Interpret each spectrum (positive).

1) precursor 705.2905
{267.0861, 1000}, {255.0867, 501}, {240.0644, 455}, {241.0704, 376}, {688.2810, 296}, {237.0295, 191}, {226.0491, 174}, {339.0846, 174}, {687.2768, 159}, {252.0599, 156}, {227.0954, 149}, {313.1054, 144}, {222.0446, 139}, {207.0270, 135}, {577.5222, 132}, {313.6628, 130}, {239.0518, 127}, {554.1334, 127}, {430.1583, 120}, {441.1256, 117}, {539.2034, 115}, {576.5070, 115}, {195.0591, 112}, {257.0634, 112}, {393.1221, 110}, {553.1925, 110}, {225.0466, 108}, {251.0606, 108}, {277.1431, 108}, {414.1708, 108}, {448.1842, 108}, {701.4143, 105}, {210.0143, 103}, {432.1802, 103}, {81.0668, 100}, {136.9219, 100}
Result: No confident match or formula. Retention time: 467 s.

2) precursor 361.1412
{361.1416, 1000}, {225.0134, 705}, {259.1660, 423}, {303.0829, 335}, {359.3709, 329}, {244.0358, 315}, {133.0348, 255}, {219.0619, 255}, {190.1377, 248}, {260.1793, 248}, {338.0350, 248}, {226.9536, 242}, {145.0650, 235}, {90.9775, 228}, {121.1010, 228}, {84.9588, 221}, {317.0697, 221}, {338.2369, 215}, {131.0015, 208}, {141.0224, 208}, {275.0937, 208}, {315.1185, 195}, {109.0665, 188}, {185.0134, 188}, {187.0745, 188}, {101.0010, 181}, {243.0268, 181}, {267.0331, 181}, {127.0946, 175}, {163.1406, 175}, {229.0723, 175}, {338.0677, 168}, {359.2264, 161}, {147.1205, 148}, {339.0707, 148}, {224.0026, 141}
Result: Composition C21H22NaO4+; not identified further. This scan alone may not settle the call. Retention time: 515 s.

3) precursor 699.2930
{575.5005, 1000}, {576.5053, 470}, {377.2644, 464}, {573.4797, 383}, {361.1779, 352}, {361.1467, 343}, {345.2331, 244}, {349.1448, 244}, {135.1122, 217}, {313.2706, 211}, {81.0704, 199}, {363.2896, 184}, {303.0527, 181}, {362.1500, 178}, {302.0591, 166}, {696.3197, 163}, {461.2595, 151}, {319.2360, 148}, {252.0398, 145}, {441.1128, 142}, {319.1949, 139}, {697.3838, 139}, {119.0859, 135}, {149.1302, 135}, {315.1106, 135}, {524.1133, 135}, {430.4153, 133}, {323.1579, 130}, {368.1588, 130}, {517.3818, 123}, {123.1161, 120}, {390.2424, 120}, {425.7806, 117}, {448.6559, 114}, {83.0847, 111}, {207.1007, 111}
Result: Composition C42H44NaO8+; not identified further. This scan alone may not settle the call. Much of the strong signal is not assigned to this ion. Retention time: 516 s.

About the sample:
Organism: Citrus sinensis
Mass spectrometer: maXis 4G
Preparation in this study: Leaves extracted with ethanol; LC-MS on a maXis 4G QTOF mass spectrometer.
Method: maXis 4G LC-MS
Extract: ethanol
Material: leaf
Data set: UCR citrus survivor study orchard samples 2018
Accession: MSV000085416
